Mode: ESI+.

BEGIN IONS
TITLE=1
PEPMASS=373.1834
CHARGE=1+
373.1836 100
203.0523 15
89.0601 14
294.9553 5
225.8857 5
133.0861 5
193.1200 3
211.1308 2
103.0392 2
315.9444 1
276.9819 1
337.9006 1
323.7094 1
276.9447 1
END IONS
Fragments with one fitting formula: 133.0861 C6H13O3+, 103.0392 C4H7O3+, 89.0601 C4H9O2+. Formula: undetermined. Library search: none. Elutes at 1.4 min.

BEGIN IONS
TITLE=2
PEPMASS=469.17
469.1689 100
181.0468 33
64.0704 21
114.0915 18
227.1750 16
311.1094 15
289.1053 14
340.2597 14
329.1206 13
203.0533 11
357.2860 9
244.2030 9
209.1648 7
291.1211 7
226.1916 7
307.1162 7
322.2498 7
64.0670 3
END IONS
Fragments with one fitting formula: 114.0915 C6H12NO+. Formula: undetermined. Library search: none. Elutes at 1.5 min.

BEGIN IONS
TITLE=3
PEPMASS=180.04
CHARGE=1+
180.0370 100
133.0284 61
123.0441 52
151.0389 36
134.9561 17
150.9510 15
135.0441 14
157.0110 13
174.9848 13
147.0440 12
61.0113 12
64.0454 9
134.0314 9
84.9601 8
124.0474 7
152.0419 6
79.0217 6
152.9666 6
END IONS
Fragments with one fitting formula: 151.0389 C8H7O3+, 123.0441 C7H7O2+. Formula: undetermined. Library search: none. Elutes at 1.5 min.

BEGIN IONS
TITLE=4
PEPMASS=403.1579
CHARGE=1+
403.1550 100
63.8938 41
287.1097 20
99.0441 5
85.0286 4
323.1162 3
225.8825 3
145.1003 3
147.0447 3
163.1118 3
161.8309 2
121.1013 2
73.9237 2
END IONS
Fragments with one fitting formula: 163.1118 C11H15O+, 121.1013 C9H13+, 99.0441 C5H7O2+, 85.0286 C4H5O2+. Formula: undetermined. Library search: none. Elutes at 1.5 min.

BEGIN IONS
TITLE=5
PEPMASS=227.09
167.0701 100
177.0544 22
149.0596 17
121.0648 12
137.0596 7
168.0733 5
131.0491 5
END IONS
Fragments with one fitting formula: 121.0648 C8H9O+. Formula: undetermined. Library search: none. Elutes at 1.5 min.

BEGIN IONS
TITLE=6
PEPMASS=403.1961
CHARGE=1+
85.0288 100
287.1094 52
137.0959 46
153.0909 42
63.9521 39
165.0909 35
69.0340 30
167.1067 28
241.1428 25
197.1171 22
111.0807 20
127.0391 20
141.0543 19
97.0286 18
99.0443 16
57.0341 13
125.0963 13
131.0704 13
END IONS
Fragments with one fitting formula: 141.0543 C7H9O3+, 137.0959 C9H13O+, 131.0704 C6H11O3+, 127.0391 C6H7O3+, 125.0963 C8H13O+, 111.0807 C7H11O+, 99.0443 C5H7O2+, 97.0286 C5H5O2+, 85.0288 C4H5O2+, 69.0340 C4H5O+, 57.0341 C3H5O+. Formula: undetermined. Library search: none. Elutes at 1.5 min.

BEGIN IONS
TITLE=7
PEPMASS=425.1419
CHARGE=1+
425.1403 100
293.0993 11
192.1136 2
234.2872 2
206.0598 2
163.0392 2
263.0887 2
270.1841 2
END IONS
Formula: undetermined. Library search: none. Elutes at 1.6 min.

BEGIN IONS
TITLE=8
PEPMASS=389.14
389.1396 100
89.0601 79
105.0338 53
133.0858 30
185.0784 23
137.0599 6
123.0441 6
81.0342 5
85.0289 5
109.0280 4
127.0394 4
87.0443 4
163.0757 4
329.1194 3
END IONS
Fragments with one fitting formula: 137.0599 C8H9O2+, 133.0858 C6H13O3+, 123.0441 C7H7O2+, 109.0280 C6H5O2+, 89.0601 C4H9O2+, 85.0289 C4H5O2+. Formula: undetermined. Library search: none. Elutes at 1.6 min.

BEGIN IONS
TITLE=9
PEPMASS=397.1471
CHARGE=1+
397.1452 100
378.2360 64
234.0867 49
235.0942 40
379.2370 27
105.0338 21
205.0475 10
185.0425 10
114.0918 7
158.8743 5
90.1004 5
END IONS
Fragments with one fitting formula: 114.0918 C6H12NO+. Formula: undetermined. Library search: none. Elutes at 1.6 min.

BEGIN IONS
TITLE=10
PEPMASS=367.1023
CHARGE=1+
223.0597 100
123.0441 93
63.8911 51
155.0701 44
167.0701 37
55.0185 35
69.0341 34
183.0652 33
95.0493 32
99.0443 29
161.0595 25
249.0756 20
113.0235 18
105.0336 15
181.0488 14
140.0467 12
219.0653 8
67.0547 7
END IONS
Fragments with one fitting formula: 155.0701 C8H11O3+, 123.0441 C7H7O2+, 113.0235 C5H5O3+, 99.0443 C5H7O2+, 95.0493 C6H7O+, 69.0341 C4H5O+, 67.0547 C5H7+. Formula: undetermined. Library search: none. Elutes at 1.6 min.

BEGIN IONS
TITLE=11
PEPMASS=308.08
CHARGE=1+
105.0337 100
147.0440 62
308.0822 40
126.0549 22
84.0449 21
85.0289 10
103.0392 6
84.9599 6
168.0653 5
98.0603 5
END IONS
Fragments with one fitting formula: 168.0653 C8H10NO3+, 126.0549 C6H8NO2+, 103.0392 C4H7O3+, 85.0289 C4H5O2+, 84.0449 C4H6NO+. Formula: undetermined. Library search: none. Elutes at 1.6 min.

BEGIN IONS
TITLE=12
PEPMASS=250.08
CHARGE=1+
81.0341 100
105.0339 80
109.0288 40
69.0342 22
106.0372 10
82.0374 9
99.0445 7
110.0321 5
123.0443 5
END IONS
Fragments with one fitting formula: 109.0288 C6H5O2+, 99.0445 C5H7O2+, 81.0341 C5H5O+. Formula: undetermined. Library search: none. Elutes at 1.6 min.

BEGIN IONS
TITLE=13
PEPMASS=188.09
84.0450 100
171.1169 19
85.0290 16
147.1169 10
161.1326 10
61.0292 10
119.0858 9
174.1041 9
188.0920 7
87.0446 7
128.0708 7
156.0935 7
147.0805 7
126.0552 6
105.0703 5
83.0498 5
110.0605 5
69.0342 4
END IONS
Fragments with one fitting formula: 128.0708 C6H10NO2+, 126.0552 C6H8NO2+. Formula: undetermined. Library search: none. Elutes at 1.7 min.

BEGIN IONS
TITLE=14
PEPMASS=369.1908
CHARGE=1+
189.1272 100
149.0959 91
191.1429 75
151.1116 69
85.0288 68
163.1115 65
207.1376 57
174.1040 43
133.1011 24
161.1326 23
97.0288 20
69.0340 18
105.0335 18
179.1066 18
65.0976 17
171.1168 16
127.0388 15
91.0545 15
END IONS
Fragments with one fitting formula: 171.1168 C13H15+, 163.1115 C11H15O+, 161.1326 C12H17+, 151.1116 C10H15O+, 149.0959 C10H13O+, 133.1011 C10H13+, 127.0388 C6H7O3+, 97.0288 C5H5O2+, 91.0545 C7H7+, 85.0288 C4H5O2+, 69.0340 C4H5O+. Formula: undetermined. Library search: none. Elutes at 1.7 min.

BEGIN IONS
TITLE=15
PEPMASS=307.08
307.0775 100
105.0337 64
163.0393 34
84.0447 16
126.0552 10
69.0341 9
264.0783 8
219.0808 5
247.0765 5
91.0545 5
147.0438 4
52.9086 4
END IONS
Fragments with one fitting formula: 126.0552 C6H8NO2+, 91.0545 C7H7+, 84.0447 C4H6NO+. Formula: undetermined. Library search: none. Elutes at 1.7 min.

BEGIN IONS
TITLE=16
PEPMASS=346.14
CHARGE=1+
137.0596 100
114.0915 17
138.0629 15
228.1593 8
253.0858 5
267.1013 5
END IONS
Fragments with one fitting formula: 114.0915 C6H12NO+. Formula: undetermined. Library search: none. Elutes at 1.7 min.

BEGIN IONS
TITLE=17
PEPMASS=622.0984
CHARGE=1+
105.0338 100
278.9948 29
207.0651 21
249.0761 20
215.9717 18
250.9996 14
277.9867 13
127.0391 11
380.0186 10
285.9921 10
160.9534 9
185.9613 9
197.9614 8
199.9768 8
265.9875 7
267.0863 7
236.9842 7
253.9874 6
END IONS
Fragments with one fitting formula: 127.0391 C6H7O3+. Formula: undetermined. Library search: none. Elutes at 1.8 min.

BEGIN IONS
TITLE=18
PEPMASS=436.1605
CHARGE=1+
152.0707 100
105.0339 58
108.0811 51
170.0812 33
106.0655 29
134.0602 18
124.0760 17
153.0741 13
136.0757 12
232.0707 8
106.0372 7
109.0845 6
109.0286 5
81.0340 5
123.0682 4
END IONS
Fragments with one fitting formula: 170.0812 C8H12NO3+, 152.0707 C8H10NO2+, 136.0757 C8H10NO+, 124.0760 C7H10NO+, 109.0286 C6H5O2+, 108.0811 C7H10N+, 106.0655 C7H8N+. Formula: undetermined. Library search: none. Elutes at 1.8 min.

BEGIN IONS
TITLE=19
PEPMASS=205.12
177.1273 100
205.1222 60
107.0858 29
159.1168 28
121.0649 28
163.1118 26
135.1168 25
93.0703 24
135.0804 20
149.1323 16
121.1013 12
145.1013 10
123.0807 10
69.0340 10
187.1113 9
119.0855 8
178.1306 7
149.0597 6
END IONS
Fragments with one fitting formula: 163.1118 C11H15O+, 149.1323 C11H17+, 135.1168 C10H15+, 135.0804 C9H11O+, 123.0807 C8H11O+, 121.1013 C9H13+, 107.0858 C8H11+, 93.0703 C7H9+, 69.0340 C4H5O+. Formula: undetermined. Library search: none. Elutes at 1.8 min.

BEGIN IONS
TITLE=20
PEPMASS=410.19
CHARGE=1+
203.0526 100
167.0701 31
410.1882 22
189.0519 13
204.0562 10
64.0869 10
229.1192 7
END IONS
Formula: undetermined. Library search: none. Elutes at 1.8 min.

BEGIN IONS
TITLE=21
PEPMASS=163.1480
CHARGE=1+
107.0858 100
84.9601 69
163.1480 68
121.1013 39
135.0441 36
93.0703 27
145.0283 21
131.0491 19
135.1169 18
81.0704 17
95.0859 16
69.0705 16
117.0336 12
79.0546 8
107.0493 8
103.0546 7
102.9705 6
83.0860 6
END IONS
Fragments with one fitting formula: 135.1169 C10H15+, 121.1013 C9H13+, 107.0858 C8H11+, 95.0859 C7H11+, 93.0703 C7H9+, 83.0860 C6H11+, 81.0704 C6H9+, 79.0546 C6H7+. Formula: undetermined. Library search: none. Elutes at 1.8 min.

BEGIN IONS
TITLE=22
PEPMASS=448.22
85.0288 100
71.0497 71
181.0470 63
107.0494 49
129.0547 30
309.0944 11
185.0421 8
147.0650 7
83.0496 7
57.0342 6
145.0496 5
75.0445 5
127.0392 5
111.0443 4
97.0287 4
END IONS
Fragments with one fitting formula: 145.0496 C6H9O4+, 129.0547 C6H9O3+, 107.0494 C7H7O+, 85.0288 C4H5O2+, 83.0496 C5H7O+, 71.0497 C4H7O+. Formula: undetermined. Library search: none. Elutes at 1.9 min.

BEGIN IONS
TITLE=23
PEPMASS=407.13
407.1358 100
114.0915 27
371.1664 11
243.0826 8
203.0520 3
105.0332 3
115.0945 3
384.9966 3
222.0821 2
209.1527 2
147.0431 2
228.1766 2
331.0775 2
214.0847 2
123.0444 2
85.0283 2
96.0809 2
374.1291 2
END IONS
Fragments with one fitting formula: 123.0444 C7H7O2+, 114.0915 C6H12NO+, 105.0332 C7H5O+, 96.0809 C6H10N+, 85.0283 C4H5O2+. Formula: undetermined. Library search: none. Elutes at 1.9 min.

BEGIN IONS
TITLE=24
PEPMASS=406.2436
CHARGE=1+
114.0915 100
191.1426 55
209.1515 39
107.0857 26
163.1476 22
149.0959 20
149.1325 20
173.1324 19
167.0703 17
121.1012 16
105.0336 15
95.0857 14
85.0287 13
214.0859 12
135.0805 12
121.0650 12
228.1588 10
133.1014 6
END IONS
Fragments with one fitting formula: 173.1324 C13H17+, 149.1325 C11H17+, 149.0959 C10H13O+, 135.0805 C9H11O+, 133.1014 C10H13+, 121.1012 C9H13+, 121.0650 C8H9O+, 114.0915 C6H12NO+, 107.0857 C8H11+, 95.0857 C7H11+, 85.0287 C4H5O2+. Formula: undetermined. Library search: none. Elutes at 2.0 min.

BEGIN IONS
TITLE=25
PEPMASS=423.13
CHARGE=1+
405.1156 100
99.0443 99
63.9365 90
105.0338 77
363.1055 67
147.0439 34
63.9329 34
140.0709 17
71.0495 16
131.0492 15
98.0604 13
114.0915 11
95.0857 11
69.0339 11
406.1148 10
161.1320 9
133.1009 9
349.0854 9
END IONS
Fragments with one fitting formula: 140.0709 C7H10NO2+, 133.1009 C10H13+, 114.0915 C6H12NO+, 99.0443 C5H7O2+, 98.0604 C5H8NO+, 95.0857 C7H11+, 71.0495 C4H7O+, 69.0339 C4H5O+. Formula: undetermined. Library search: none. Elutes at 2.0 min.

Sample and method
Sample origin: Euphorbiaceae
MS platform: Q-Exactive Plus
Preparation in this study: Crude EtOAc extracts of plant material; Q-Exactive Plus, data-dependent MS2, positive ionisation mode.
Material: plant crude extract
Method: Q-Exactive Plus, ddMS2, positive mode
Extract: ethyl acetate
Setting: New Caledonia
Dataset: New Caledonian Euphorbiaceae part1
